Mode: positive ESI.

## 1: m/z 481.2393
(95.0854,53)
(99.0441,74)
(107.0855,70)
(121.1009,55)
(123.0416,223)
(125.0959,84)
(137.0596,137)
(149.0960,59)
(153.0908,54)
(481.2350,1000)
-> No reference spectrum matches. Formula candidates: C23H38NaO9+ (100% of fragment height). Fragments with one fitting formula: 149.0960 C10H13O+, 107.0855 C8H11+, 99.0441 C5H7O2+, 95.0854 C7H11+. Retention 316 s.

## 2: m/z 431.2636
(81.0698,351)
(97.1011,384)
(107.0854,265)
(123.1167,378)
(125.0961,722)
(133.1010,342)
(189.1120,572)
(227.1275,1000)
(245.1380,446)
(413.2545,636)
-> Best ion formula, uncertain: C22H39O8+. Retention 317 s.
Assigned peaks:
- m/z 81.0698 C6H9+
- m/z 97.1011 C7H13+
- m/z 107.0854 C8H11+
- m/z 123.1167 C9H15+
- m/z 133.1010 C10H13+
- m/z 189.1120 C9H17O4+
- m/z 227.1275 C12H19O4+
- m/z 245.1380 C12H21O5+
- m/z 413.2545 C22H37O7+

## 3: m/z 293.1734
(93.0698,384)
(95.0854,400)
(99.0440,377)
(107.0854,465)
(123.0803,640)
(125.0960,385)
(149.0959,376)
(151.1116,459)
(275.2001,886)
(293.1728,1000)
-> Ion formula C17H25O4+; adduct and structure open. Retention 318 s.
Assigned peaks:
- m/z 93.0698 C7H9+
- m/z 95.0854 C7H11+
- m/z 99.0440 C5H7O2+
- m/z 107.0854 C8H11+
- m/z 149.0959 C10H13O+
- m/z 151.1116 C10H15O+
- m/z 293.1728 C17H25O4+ (precursor)

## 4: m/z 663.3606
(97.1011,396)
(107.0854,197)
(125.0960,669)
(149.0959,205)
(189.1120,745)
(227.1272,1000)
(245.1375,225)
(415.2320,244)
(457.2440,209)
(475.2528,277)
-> Ion C32H55O14+, likely [M+H]+ of C32H54O14; structure open. Retention 322 s.
Assigned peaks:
- m/z 97.1011 C7H13+
- m/z 107.0854 C8H11+
- m/z 149.0959 C10H13O+
- m/z 189.1120 C9H17O4+
- m/z 227.1272 C12H19O4+
- m/z 245.1375 C12H21O5+
- m/z 415.2320 C21H35O8+
- m/z 457.2440 C23H37O9+
- m/z 475.2528 C23H39O10+

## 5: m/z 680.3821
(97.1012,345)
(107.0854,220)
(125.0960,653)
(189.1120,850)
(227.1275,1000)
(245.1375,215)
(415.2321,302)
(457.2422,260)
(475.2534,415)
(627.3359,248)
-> Best ion formula, uncertain: C32H58NO14+. Retention 322 s.
Assigned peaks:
- m/z 97.1012 C7H13+
- m/z 107.0854 C8H11+
- m/z 189.1120 C9H17O4+
- m/z 227.1275 C12H19O4+
- m/z 245.1375 C12H21O5+
- m/z 415.2321 C21H35O8+
- m/z 457.2422 C23H37O9+
- m/z 475.2534 C23H39O10+
- m/z 627.3359 C32H51O12+

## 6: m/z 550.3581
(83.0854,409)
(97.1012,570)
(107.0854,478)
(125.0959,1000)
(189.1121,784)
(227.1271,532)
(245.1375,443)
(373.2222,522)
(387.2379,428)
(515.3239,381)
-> Ion C27H52NO10+, likely [M+NH4]+ of C27H48O10; structure open. Retention 323 s.
Assigned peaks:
- m/z 83.0854 C6H11+
- m/z 97.1012 C7H13+
- m/z 107.0854 C8H11+
- m/z 189.1121 C9H17O4+
- m/z 227.1271 C12H19O4+
- m/z 245.1375 C12H21O5+
- m/z 373.2222 C19H33O7+
- m/z 387.2379 C20H35O7+

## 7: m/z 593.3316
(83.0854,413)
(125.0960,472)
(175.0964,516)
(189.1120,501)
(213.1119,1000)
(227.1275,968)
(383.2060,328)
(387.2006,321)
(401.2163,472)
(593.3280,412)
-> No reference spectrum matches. Formula candidates: C32H49O10+ (86% of fragment height). If C32H49O10+: peaks explained: 401.2163 C20H33O8+, 387.2006 C19H31O8+, 383.2060 C20H31O7+, 227.1275 C12H19O4+, 213.1119 C11H17O4+, 189.1120 C9H17O4+, 175.0964 C8H15O4+, 83.0854 C6H11+. Retention 323 s.

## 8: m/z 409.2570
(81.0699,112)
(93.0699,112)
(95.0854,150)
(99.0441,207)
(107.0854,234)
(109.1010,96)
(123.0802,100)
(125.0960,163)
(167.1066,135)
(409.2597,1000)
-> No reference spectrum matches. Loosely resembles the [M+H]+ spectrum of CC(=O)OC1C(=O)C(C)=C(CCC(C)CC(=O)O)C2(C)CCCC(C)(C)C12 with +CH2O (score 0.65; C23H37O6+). Formula candidates: C23H37O6+ (100% of fragment height). If C23H37O6+: fragments: 167.1066 C10H15O2+, 109.1010 C8H13+, 107.0854 C8H11+, 99.0441 C5H7O2+, 95.0854 C7H11+, 93.0699 C7H9+, 81.0699 C6H9+. Retention 328 s.

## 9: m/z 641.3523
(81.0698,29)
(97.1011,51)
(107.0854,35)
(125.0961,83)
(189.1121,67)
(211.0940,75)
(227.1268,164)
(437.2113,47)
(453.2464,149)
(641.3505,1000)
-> Best ion formula, uncertain: C31H54NaO12+. Retention 329 s.
Assigned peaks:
- m/z 81.0698 C6H9+
- m/z 97.1011 C7H13+
- m/z 107.0854 C8H11+
- m/z 189.1121 C9H17O4+
- m/z 211.0940 C9H16NaO4+
- m/z 227.1268 C12H19O4+
- m/z 641.3505 C31H54NaO12+ (precursor)

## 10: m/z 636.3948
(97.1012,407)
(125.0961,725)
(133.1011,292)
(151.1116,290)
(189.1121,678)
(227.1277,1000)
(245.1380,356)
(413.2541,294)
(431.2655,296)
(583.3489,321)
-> Best ion formula, uncertain: C31H58NO12+. Retention 330 s.
Assigned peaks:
- m/z 97.1012 C7H13+
- m/z 133.1011 C10H13+
- m/z 151.1116 C10H15O+
- m/z 189.1121 C9H17O4+
- m/z 227.1277 C12H19O4+
- m/z 245.1380 C12H21O5+
- m/z 413.2541 C22H37O7+
- m/z 583.3489 C31H51O10+

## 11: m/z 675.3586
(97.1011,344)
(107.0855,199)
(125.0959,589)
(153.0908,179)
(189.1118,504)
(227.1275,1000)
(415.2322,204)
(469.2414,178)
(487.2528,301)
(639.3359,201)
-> Ion C33H55O14+, likely [M+H]+ of C33H54O14; structure open. This scan alone may not settle the call. Retention 334 s.
Assigned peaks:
- m/z 97.1011 C7H13+
- m/z 107.0855 C8H11+
- m/z 153.0908 C9H13O2+
- m/z 189.1118 C9H17O4+
- m/z 227.1275 C12H19O4+
- m/z 415.2322 C21H35O8+
- m/z 469.2414 C24H37O9+
- m/z 487.2528 C24H39O10+
- m/z 639.3359 C33H51O12+

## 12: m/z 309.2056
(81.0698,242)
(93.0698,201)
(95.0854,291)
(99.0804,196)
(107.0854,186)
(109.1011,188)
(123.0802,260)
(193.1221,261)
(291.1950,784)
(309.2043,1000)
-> A weak lead: FA 18:4;O2, C18H28O4, [M+H]+. Retention 339 s.
Assigned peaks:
- m/z 81.0698 C6H9+
- m/z 93.0698 C7H9+
- m/z 95.0854 C7H11+
- m/z 99.0804 C6H11O+
- m/z 107.0854 C8H11+
- m/z 109.1011 C8H13+
- m/z 193.1221 C12H17O2+
- m/z 291.1950 C18H27O3+
- m/z 309.2043 C18H29O4+ (precursor)

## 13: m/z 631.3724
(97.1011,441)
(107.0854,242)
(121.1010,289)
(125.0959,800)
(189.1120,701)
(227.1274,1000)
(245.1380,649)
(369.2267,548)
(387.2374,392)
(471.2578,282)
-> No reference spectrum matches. Formula: undetermined. Fragments with one fitting formula: 107.0854 C8H11+, 97.1011 C7H13+. Retention 340 s.

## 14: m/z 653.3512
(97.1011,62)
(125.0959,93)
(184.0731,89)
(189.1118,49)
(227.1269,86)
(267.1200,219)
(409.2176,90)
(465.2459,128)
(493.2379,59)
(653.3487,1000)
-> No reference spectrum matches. Formula: undetermined. Fragments with one fitting formula: 97.1011 C7H13+. Retention 341 s.

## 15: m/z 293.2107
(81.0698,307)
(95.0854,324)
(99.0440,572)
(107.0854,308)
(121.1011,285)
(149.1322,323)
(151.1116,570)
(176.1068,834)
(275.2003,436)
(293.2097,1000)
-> Ion formula C18H29O3+; adduct and structure open. Retention 342 s.
Assigned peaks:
- m/z 81.0698 C6H9+
- m/z 95.0854 C7H11+
- m/z 99.0440 C5H7O2+
- m/z 107.0854 C8H11+
- m/z 149.1322 C11H17+
- m/z 151.1116 C10H15O+
- m/z 275.2003 C18H27O2+
- m/z 293.2097 C18H29O3+ (precursor)

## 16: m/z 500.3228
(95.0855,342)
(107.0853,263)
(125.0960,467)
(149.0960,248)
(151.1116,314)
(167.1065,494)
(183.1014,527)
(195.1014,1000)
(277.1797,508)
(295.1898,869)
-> Ion C26H46NO8+, likely [M+NH4]+ of C26H42O8; structure open. This scan alone may not settle the call. Retention 343 s.
Assigned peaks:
- m/z 95.0855 C7H11+
- m/z 107.0853 C8H11+
- m/z 149.0960 C10H13O+
- m/z 151.1116 C10H15O+
- m/z 167.1065 C10H15O2+
- m/z 183.1014 C10H15O3+
- m/z 195.1014 C11H15O3+
- m/z 277.1797 C17H25O3+
- m/z 295.1898 C17H27O4+

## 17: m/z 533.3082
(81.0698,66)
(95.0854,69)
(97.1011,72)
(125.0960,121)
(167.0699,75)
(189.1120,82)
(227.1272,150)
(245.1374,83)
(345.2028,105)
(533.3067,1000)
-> Ion C28H46NaO8+, likely [M+Na]+ of C28H46O8; structure open. This scan alone may not settle the call. Retention 343 s.
Assigned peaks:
- m/z 81.0698 C6H9+
- m/z 95.0854 C7H11+
- m/z 97.1011 C7H13+
- m/z 167.0699 C9H11O3+
- m/z 189.1120 C9H17O4+
- m/z 227.1272 C12H19O4+
- m/z 245.1374 C12H21O5+
- m/z 345.2028 C19H30NaO4+
- m/z 533.3067 C28H46NaO8+ (precursor)

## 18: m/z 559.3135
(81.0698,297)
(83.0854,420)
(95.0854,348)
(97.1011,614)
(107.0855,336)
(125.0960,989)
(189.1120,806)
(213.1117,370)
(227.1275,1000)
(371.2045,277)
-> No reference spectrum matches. Formula candidates: C25H51O11S+ (88% of fragment height). Fragments with one fitting formula: 107.0855 C8H11+, 97.1011 C7H13+, 95.0854 C7H11+, 83.0854 C6H11+, 81.0698 C6H9+. Retention 344 s.

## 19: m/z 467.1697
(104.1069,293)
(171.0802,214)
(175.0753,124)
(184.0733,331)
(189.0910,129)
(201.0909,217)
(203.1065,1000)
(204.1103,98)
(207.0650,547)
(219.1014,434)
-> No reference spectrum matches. Formula: undetermined. Fragments with one fitting formula: 104.1069 C5H14NO+. Commonly read as 104.1069 (choline), though other structures fit. Retention 350 s.

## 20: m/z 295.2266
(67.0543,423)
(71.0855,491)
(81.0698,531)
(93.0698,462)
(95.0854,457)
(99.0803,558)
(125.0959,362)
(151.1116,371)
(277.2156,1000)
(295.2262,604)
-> Ion C18H31O3+, likely [M+H]+ of C18H30O3; structure open. Class: Fatty Acyls. Retention 353 s.
Assigned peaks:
- m/z 67.0543 C5H7+
- m/z 71.0855 C5H11+
- m/z 81.0698 C6H9+
- m/z 93.0698 C7H9+
- m/z 95.0854 C7H11+
- m/z 99.0803 C6H11O+
- m/z 151.1116 C10H15O+
- m/z 277.2156 C18H29O2+
- m/z 295.2262 C18H31O3+ (precursor)

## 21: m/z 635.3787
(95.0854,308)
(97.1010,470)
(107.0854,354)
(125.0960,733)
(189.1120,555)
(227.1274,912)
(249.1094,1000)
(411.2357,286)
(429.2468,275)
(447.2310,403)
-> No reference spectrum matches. Formula: undetermined. Fragments with one fitting formula: 107.0854 C8H11+, 97.1010 C7H13+, 95.0854 C7H11+. Retention 362 s.

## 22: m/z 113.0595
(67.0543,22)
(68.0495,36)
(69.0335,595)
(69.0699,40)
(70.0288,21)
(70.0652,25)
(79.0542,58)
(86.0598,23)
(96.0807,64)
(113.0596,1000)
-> Tentatively (Hydroxyethyl)methacrylate, C=C(C)C(=O)OCCO (C6H10O3, [M+H-H2O]+). Retention 363 s.
Candidates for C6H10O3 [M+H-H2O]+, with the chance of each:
- 67% (Hydroxyethyl)methacrylate, C=C(C)C(=O)OCCO
- 33% none of these
Assigned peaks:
- m/z 69.0335 C4H5O+
- m/z 69.0699 C5H9+
- m/z 113.0596 C6H9O2+ (precursor)

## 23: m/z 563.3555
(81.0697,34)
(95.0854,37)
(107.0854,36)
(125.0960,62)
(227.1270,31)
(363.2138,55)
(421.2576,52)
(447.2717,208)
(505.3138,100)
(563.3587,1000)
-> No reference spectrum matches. Formula candidates: C30H52NaO8+ (88% of fragment height). Fragments with one fitting formula: 107.0854 C8H11+, 95.0854 C7H11+, 81.0697 C6H9+. Retention 365 s.

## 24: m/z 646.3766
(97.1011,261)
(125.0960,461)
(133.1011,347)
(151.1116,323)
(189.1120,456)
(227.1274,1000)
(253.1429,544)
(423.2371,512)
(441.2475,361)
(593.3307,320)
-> Best ion formula, uncertain: C32H56NO12+. Another ion of the same compound would help confirm this. Retention 366 s.
Assigned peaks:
- m/z 97.1011 C7H13+
- m/z 133.1011 C10H13+
- m/z 151.1116 C10H15O+
- m/z 189.1120 C9H17O4+
- m/z 227.1274 C12H19O4+
- m/z 253.1429 C14H21O4+
- m/z 423.2371 C23H35O7+
- m/z 441.2475 C23H37O8+
- m/z 593.3307 C32H49O10+

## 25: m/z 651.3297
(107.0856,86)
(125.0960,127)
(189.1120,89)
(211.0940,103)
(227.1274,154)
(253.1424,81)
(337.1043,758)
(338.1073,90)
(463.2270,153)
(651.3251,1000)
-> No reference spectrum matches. Formula: undetermined. Fragments with one fitting formula: 107.0856 C8H11+. Retention 367 s.

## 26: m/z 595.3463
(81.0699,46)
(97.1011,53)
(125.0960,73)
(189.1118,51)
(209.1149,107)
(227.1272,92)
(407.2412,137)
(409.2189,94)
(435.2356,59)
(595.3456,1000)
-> Best ion formula, uncertain: C32H51O10+. Another ion of the same compound would help confirm this. Retention 368 s.
Assigned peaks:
- m/z 81.0699 C6H9+
- m/z 97.1011 C7H13+
- m/z 189.1118 C9H17O4+
- m/z 227.1272 C12H19O4+
- m/z 407.2412 C23H35O6+
- m/z 595.3456 C32H51O10+ (precursor)

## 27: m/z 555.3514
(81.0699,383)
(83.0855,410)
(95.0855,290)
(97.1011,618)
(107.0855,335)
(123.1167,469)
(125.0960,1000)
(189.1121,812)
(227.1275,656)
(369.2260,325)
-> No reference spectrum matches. Formula candidates: C30H51O9+ (100% of fragment height). If C30H51O9+: peaks explained: 369.2260 C20H33O6+, 227.1275 C12H19O4+, 189.1121 C9H17O4+, 123.1167 C9H15+, 107.0855 C8H11+, 97.1011 C7H13+, 95.0855 C7H11+, 83.0855 C6H11+, 81.0699 C6H9+. Retention 368 s.

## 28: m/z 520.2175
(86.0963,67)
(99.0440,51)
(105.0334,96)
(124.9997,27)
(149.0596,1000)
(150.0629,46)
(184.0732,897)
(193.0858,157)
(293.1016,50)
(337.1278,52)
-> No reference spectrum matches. Formula: undetermined. Fragments with one fitting formula: 99.0440 C5H7O2+, 86.0963 C5H12N+. Retention 369 s.

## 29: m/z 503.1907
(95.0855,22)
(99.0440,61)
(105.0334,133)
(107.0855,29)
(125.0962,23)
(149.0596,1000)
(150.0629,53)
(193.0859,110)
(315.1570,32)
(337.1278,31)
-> Ion C26H31O10+, likely [M+H]+ of C26H30O10; structure open. Retention 370 s.
Candidates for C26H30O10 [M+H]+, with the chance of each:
- 16% O=C(CCC(=O)OCCOCCOC(=O)c1ccccc1)OCCOCCOC(=O)c1ccccc1 (in silico)
- 84% none of these
Assigned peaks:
- m/z 99.0440 C5H7O2+
- m/z 105.0334 C7H5O+
- m/z 149.0596 C9H9O2+
- m/z 193.0859 C11H13O3+

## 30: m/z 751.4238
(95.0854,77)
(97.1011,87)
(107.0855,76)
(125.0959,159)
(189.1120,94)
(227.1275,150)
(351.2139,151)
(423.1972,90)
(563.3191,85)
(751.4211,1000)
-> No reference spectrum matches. Formula candidates: C38H64NaO13+ (100% of fragment height). Fragments with one fitting formula: 107.0855 C8H11+, 97.1011 C7H13+, 95.0854 C7H11+. Retention 376 s.

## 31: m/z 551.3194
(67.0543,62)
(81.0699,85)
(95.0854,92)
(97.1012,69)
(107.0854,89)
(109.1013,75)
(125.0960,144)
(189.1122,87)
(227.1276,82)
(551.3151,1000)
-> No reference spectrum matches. Formula candidates: C30H47O9+ (95% of fragment height). If C30H47O9+: assigned ions: 227.1276 C12H19O4+, 189.1122 C9H17O4+, 109.1013 C8H13+, 107.0854 C8H11+, 97.1012 C7H13+, 95.0854 C7H11+, 81.0699 C6H9+, 67.0543 C5H7+. Retention 378 s.

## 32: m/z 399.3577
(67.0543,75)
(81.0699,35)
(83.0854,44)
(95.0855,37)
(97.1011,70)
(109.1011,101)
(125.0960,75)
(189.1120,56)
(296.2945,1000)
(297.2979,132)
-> [M+H]+ of C23H46N2O3; probably pendecamaine, CCCCCCCCCCCCCCCC(=O)NCCC[N+](C)(C)CC(=O)[O-] or a near isomer. Class: Carboxylic acids and derivatives. Retention 383 s.
Candidates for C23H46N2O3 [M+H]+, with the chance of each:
- 78% pendecamaine, CCCCCCCCCCCCCCCC(=O)NCCC[N+](C)(C)CC(=O)[O-]
- 22% none of these
Assigned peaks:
- m/z 67.0543 C5H7+
- m/z 83.0854 C6H11+
- m/z 97.1011 C7H13+
- m/z 109.1011 C8H13+
- m/z 296.2945 C19H38NO+

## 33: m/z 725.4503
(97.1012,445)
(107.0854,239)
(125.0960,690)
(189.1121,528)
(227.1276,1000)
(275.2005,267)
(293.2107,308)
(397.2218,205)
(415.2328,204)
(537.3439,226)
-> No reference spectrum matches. Formula candidates: C38H66N2O9P+ (96% of fragment height). Fragments with one fitting formula: 107.0854 C8H11+, 97.1012 C7H13+. Retention 387 s.

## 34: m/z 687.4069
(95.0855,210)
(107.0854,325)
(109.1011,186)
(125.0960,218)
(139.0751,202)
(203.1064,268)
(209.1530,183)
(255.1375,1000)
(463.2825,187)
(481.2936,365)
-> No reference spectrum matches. Formula candidates: C32H64O13P+ (96% of fragment height); C37H60NaO10+ (100% of fragment height). Fragments with one fitting formula: 109.1011 C8H13+, 107.0854 C8H11+, 95.0855 C7H11+. Retention 389 s.

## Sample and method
Source given for the study: built environment
MS platform: Q Exactive
Run details: method: C18 positive ESI Q Exactive Plus; extract: 50% ethanol
Data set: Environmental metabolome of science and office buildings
